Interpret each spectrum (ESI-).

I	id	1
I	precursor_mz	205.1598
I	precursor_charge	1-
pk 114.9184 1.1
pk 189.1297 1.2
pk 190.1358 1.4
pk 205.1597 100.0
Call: Composition C14H21O-; not identified further. This scan alone may not settle the call. RT = 496 s

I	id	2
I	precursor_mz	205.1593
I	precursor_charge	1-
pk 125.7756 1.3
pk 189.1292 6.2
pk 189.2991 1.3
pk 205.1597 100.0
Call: C14H21O-; most likely C14H22O as [M-H]-. No structure assigned. Likely class: Benzene and substituted derivatives. This scan alone may not settle the call. Estimated probability 0.93. RT = 498 s.
Ranked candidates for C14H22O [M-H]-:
- 2,4-di-tert-Butylphenol, CC(C)(C)c1ccc(O)c(C(C)(C)C)c1 0.30
- 2,6-Di-tert-butylphenol, CC(C)(C)c1cccc(C(C)(C)C)c1O 0.17
- 2,5-Di-tert-butylphenol, CC(C)(C)c1ccc(C(C)(C)C)c(O)c1 0.15
- 3,5-Di-tert-butylphenol, CC(C)(C)c1cc(O)cc(C(C)(C)C)c1 0.07
- 3,4-ditert-butylphenol, CC(C)(C)c1ccc(O)cc1C(C)(C)C 0.03
- not listed 0.28
Peak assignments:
- 189.1292 C13H17O- (CH4 lost)
- 205.1597 precursor

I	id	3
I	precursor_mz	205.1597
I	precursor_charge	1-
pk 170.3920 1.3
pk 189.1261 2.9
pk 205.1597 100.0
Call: Composition C14H21O-; not identified further. This scan alone may not settle the call. RT = 495 s

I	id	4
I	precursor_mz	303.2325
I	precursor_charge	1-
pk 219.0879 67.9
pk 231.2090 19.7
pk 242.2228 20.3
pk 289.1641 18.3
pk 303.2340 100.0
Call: Best ion formula, uncertain: C20H31O2-. RT = 505 s

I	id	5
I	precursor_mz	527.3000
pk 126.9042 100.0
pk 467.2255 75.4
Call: Composition C25H48ClO9-; not identified further. This ion alone may not settle the call. Much of the strong signal is not assigned to this ion. RT = 483 s

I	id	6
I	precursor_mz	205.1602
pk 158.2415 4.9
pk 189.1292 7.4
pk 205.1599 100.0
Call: C14H21O-; most likely C14H22O as [M-H]-. No structure assigned. This scan alone may not settle the call. Estimated probability 0.86. RT = 494 s.
Ranked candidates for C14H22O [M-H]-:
- 2,4-di-tert-Butylphenol, CC(C)(C)c1ccc(O)c(C(C)(C)C)c1 0.39
- 2,6-Di-tert-butylphenol, CC(C)(C)c1cccc(C(C)(C)C)c1O 0.22
- 2,5-Di-tert-butylphenol, CC(C)(C)c1ccc(C(C)(C)C)c(O)c1 0.13
- not listed 0.26
Peak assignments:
- 189.1292 C13H17O- (CH4 lost)
- 205.1599 precursor

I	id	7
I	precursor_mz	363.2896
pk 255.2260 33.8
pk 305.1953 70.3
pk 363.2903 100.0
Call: Best ion formula, uncertain: C21H40NaO3-. This ion alone may not settle the call. Much of the strong signal is not assigned to this ion. RT = 504 s

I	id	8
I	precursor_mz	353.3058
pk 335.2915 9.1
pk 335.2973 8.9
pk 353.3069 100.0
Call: Composition C22H41O3-; not identified further. RT = 509 s

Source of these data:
Organism or sample type: Asparagopsis taxiformis
Instrument: Bruker timsTOF
Time: Summer
Material: gametophyte thalli
Sampling year: 2021
Sample metadata: temp: 29; site: Shikmona
Data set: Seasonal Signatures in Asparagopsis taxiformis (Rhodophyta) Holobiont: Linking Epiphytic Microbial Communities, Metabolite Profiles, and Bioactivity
